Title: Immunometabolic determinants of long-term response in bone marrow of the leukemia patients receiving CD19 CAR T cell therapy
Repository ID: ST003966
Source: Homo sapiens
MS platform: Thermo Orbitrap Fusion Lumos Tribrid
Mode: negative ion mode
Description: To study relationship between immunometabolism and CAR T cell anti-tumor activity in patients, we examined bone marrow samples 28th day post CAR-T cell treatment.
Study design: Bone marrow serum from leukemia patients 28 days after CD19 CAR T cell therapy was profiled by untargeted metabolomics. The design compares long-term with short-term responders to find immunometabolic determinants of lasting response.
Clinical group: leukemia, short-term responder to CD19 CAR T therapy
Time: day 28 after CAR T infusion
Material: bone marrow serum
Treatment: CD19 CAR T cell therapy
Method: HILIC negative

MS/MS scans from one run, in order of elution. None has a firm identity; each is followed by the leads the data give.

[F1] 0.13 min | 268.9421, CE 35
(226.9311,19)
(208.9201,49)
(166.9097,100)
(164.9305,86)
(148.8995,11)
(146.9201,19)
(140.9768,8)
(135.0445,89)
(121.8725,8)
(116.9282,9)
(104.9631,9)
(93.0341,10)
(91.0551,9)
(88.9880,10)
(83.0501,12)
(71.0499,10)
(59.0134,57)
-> Likely inorganic or metal-containing ion. Confidence 0.80. The spectrum may be mixed.

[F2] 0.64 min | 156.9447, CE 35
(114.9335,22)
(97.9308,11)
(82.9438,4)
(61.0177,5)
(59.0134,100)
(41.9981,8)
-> Reads as nickel adduct ion (NiC5H2NNa-). Confidence 0.86. The spectrum may be mixed.

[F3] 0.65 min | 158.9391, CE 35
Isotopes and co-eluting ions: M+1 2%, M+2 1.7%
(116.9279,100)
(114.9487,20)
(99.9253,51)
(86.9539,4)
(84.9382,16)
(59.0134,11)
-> Likely inorganic or metal-containing ion. Confidence 0.80.

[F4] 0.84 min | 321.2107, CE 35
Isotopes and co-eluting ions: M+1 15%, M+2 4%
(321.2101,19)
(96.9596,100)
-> Ion C16H33O4S-, likely [M-H]- of C16H34O4S; structure open. Likely class: Organic sulfuric acids and derivatives. Confidence 0.98.
Candidates for C16H34O4S [M-H]-, with the chance of each: Hexadecyl sulfate, CCCCCCCCCCCCCCCCOS(=O)(=O)O (0.09) | 2-hexyldecyl hydrogen sulfate, CCCCCCCCC(CCCCCC)COS(=O)(=O)O (0.07) | other (0.84)
Annotated peaks: 321.2101 C16H33O4S- (precursor) | 96.9596 HO4S-

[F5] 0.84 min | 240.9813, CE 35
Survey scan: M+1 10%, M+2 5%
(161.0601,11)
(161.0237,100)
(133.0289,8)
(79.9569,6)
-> Likely Umbelliferone sulfate, O=c1ccc2ccc(OS(=O)(=O)O)cc2o1 or a close isomer (C9H6O6S, [M-H]-). Likely class: Coumarins and derivatives. Confidence 0.83.
Candidates for C9H6O6S [M-H]-, with the chance of each: Umbelliferone sulfate, O=c1ccc2ccc(OS(=O)(=O)O)cc2o1 (0.31) | other (0.69)
Annotated peaks: 161.0237 C9H5O3- loss of SO3 | 133.0289 C8H5O2- loss of CO4S

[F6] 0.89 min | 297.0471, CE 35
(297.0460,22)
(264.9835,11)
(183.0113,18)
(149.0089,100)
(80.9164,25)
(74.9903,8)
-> Ranked ion formulas (unconfirmed): C10H17O6S2- (score 0.64, explains 65%). The first would be C10H18O6S2 as [M-H]-. Under C10H17O6S2-: peaks explained: 183.0113 C8H7O3S-, 74.9903 C2H3OS-.

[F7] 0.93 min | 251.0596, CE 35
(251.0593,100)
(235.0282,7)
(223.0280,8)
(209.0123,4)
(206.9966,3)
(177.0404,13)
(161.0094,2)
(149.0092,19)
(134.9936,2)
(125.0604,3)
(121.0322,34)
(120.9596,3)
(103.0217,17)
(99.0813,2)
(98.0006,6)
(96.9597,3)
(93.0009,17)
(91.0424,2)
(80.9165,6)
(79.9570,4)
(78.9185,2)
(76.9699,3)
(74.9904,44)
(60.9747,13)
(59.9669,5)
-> Neutral losses: C2H4 to 223.0280. Low-mass fragments fit 125.0604 C7H9O2-.

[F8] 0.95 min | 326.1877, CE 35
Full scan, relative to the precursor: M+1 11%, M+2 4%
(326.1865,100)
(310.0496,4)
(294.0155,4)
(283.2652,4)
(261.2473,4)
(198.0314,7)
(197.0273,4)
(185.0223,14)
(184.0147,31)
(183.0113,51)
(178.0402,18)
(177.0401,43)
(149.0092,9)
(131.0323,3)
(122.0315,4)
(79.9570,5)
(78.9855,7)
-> Ion formula C18H29O3S-; adduct and structure open. The selected precursor is its M+1 isotope peak.

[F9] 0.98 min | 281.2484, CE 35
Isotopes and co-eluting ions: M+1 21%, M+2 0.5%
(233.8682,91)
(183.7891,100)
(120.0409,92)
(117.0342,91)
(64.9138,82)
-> Best ion formula, uncertain: C18H33O2-. A better scan would help confirm this. Much of the strong signal is not assigned to this ion.

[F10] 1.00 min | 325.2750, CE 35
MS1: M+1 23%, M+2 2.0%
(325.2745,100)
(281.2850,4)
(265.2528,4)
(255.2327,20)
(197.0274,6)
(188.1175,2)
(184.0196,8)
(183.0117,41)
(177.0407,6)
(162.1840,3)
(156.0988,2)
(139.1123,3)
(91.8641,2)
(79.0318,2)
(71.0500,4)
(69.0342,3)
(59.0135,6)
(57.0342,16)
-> Best ion formula, uncertain: C20H37O3-.

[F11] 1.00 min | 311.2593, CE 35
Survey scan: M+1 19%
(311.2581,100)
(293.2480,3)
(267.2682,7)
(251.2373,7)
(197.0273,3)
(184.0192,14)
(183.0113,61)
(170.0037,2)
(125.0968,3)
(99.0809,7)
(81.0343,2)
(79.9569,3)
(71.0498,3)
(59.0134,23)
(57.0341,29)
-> Ion formula C19H35O3-; adduct and structure open.

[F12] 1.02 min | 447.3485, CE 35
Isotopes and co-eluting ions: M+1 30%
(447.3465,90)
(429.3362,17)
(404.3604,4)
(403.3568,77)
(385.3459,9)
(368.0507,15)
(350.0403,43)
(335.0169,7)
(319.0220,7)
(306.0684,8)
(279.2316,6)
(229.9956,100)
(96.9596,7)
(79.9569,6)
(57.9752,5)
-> Best ion formula, uncertain: C28H47O4-. This ion alone may not settle the call.

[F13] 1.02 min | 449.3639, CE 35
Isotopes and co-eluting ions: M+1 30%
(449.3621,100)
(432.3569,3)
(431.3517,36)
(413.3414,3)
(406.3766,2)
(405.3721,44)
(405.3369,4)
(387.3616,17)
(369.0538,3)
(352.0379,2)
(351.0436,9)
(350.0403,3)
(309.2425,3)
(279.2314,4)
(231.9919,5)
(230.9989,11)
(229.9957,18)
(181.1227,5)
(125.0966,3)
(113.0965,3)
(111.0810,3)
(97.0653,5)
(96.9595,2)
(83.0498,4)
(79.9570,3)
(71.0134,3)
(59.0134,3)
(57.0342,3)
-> Best ion formula, uncertain: C28H49O4-. Confidence 0.78.
Annotated peaks: 449.3621 C28H49O4- (precursor) | 431.3517 C28H47O3- loss of H2O | 413.3414 C28H45O2- loss of 2 H2O | 405.3721 C27H49O2- loss of CO2 | 387.3616 C27H47O- loss of CH2O3 | 309.2425 C19H33O3- loss of C9H16O | 279.2314 C18H31O2- loss of C10H18O2 | 181.1227 C11H17O2- | 125.0966 C8H13O- | 113.0965 C7H13O- | 111.0810 C7H11O- | 97.0653 C6H9O- | 83.0498 C5H7O- | 71.0134 C3H3O2- | 59.0134 C2H3O2- | 57.0342 C3H5O-

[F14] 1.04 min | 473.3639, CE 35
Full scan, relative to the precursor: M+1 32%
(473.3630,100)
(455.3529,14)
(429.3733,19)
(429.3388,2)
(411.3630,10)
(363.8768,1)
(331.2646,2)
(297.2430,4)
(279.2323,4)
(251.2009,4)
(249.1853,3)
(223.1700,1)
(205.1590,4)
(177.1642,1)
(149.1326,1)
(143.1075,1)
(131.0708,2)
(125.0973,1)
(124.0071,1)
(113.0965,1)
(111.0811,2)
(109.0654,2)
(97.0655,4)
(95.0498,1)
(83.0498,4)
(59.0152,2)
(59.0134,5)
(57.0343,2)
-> Ion C30H49O4-, likely [M-H]- of C30H50O4; structure open.

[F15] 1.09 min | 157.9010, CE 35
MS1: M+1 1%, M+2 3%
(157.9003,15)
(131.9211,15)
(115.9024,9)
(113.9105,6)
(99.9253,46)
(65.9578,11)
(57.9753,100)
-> Likely inorganic or metal-containing ion. Confidence 0.80.

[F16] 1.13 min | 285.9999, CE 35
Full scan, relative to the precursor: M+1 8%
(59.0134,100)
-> Ranked ion formulas (unconfirmed): C5H10N3O7P2- (score 0.20, explains 78%). Low-mass fragments fit 59.0134 C2H3O2-.

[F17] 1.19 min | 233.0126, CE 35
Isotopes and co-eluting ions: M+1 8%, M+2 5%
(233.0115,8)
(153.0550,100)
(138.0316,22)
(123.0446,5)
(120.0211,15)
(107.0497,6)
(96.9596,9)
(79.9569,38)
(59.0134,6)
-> [M-H]- of C8H10O6S; a weak lead is vanillyl alcohol 4-sulfate, COc1cc(CO)ccc1OS(=O)(=O)O or something close to it. Likely class: Organic sulfuric acids and derivatives. Confidence 0.51.
Candidates for C8H10O6S [M-H]-, with the chance of each: vanillyl alcohol 4-sulfate, COc1cc(CO)ccc1OS(=O)(=O)O (0.32) | other (0.68)
Annotated peaks: 233.0115 C8H9O6S- (precursor) | 153.0550 C8H9O3- loss of SO3 | 138.0316 C7H6O3-• | 123.0446 C7H7O2- loss of CH2O4S | 120.0211 C7H4O2-• | 107.0497 C7H7O- loss of CH2O5S | 96.9596 HO4S- loss of C8H8O2 | 59.0134 C2H3O2- loss of C6H6O4S

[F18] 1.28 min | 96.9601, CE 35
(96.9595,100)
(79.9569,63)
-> Best ion formula, uncertain: HO4S-. Possibly formed in the source. Confidence 0.80.

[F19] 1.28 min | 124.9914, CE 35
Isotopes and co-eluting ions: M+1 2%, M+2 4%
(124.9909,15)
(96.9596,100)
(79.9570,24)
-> Likely Ethyl sulfate, CCOS(=O)(=O)O (C2H6O4S, [M-H]-). Likely class: Organic sulfuric acids and derivatives. Confidence 0.80.
Candidates for C2H6O4S [M-H]-, with the chance of each: Ethyl sulfate, CCOS(=O)(=O)O (0.80) | other (0.20)
Annotated peaks: 124.9909 C2H5O4S- (precursor) | 96.9596 HO4S- hydrogen sulfate
